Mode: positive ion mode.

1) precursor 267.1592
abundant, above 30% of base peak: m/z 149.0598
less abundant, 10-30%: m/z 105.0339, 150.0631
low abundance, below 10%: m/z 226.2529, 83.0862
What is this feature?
Tentatively 2-(2-butoxyethoxy)ethyl benzoate, CCCCOCCOCCOC(=O)c1ccccc1 (C15H22O4, [M+H]+). tR 306 s.
Ranked candidates for C15H22O4 [M+H]+: 2-(2-butoxyethoxy)ethyl benzoate, CCCCOCCOCCOC(=O)c1ccccc1 0.66; other 0.34
Fragment ions: 83.0862 C6H11+; 105.0339 C7H5O+; 149.0598 C9H9O2+

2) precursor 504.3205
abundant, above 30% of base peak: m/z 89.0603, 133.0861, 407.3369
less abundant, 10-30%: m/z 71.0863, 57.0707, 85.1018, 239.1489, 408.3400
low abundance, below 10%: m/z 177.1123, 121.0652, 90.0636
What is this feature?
Likely C12-alkyl-5-ethoxy-sulfate, CCCCCCCCCCCCOCCOCCOCCOCCOCCOS(=O)(=O)O or a close isomer (C22H46O9S, [M+NH4]+). Class: Organic sulfuric acids and derivatives. tR 348 s.
Ranked candidates for C22H46O9S [M+NH4]+: C12-alkyl-5-ethoxy-sulfate, CCCCCCCCCCCCOCCOCCOCCOCCOCCOS(=O)(=O)O 0.71; other 0.29
Fragment ions: 57.0707 C4H9+; 71.0863 C5H11+; 85.1018 C6H13+; 89.0603 C4H9O2+; 121.0652 C8H9O+; 133.0861 C6H13O3+; 177.1123 C8H17O4+; 239.1489 C10H23O6+; 407.3369 C22H47O6+ (H3NO3S lost)

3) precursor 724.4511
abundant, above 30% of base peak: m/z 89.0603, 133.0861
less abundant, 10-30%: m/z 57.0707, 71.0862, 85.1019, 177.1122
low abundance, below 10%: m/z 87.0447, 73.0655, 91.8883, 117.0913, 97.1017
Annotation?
[M+NH4]+ of C32H66O14S; a weak lead is CCCCCCCCCCCCOCCOCCOCCOCCOCCOCCOCCOCCOCCOCCOS(=O)(=O)O or something close to it. tR 353 s.
Ranked candidates for C32H66O14S [M+NH4]+: CCCCCCCCCCCCOCCOCCOCCOCCOCCOCCOCCOCCOCCOCCOS(=O)(=O)O 0.61; other 0.39
Fragment ions: 57.0707 C4H9+; 71.0862 C5H11+; 73.0655 C4H9O+; 85.1019 C6H13+; 87.0447 C4H7O2+; 89.0603 C4H9O2+; 97.1017 C7H13+; 117.0913 C6H13O2+; 133.0861 C6H13O3+; 177.1122 C8H17O4+

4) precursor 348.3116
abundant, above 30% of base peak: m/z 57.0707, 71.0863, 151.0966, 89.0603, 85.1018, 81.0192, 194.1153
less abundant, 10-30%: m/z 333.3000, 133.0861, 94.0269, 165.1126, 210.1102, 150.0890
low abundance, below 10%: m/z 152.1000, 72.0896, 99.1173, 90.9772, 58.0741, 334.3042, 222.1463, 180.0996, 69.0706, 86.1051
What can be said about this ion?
Likely formula C19H38O4 ([M+NH4]+, ion C19H42NO4+). tR 357 s.
Fragment ions: 57.0707 C4H9+; 69.0706 C5H9+; 71.0863 C5H11+; 81.0192 CH5O4+; 85.1018 C6H13+; 99.1173 C7H15+; 151.0966 C6H15O4+; 165.1126 C7H17O4+

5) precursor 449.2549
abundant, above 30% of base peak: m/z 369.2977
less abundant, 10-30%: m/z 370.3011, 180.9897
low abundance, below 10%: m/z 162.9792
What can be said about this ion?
[M+Na]+ of C20H42O7S; a weak lead is 2-[2-(2-tetradecoxyethoxy)ethoxy]ethyl hydrogen sulfate, CCCCCCCCCCCCCCOCCOCCOCCOS(=O)(=O)O or something close to it. Class: Organic sulfuric acids and derivatives. This ion alone may not settle the call. tR 397 s.
Fragment ions: 369.2977 C20H42NaO4+ (SO3 lost)

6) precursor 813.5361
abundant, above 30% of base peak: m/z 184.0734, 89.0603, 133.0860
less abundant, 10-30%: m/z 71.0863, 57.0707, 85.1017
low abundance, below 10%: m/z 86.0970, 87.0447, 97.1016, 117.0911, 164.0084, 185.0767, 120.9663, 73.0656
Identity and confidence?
Small ions: 133.0860 C6H13O3+, 117.0911 C6H13O2+, 97.1016 C7H13+, 89.0603 C4H9O2+, 87.0447 C4H7O2+, 86.0970 C5H12N+, 85.1017 C6H13+. Commonly read as 133.0860 (polyethylene glycol unit), 89.0603 (polyethylene glycol unit), though other structures fit. tR 409 s.

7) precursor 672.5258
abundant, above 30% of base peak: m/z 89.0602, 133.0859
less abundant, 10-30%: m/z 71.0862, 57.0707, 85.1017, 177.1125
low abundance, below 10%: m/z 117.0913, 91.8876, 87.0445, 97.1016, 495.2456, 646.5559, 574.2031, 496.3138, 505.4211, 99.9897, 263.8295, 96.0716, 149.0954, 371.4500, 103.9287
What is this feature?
[M+NH4]+ of C34H70O11; a weak lead is CCCCCCCCCCCCCCOCCOCCOCCOCCOCCOCCOCCOCCOCCOCCO or something close to it. tR 411 s.
Ranked candidates for C34H70O11 [M+NH4]+: CCCCCCCCCCCCCCOCCOCCOCCOCCOCCOCCOCCOCCOCCOCCO 0.58; other 0.42
Fragment ions: 57.0707 C4H9+; 71.0862 C5H11+; 85.1017 C6H13+; 87.0445 C4H7O2+; 89.0602 C4H9O2+; 97.1016 C7H13+; 117.0913 C6H13O2+; 133.0859 C6H13O3+; 177.1125 C8H17O4+

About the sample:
Species: Homo sapiens
MS platform: Q Exactive
Study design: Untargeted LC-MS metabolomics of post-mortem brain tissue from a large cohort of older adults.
Material: brain tissue
Study: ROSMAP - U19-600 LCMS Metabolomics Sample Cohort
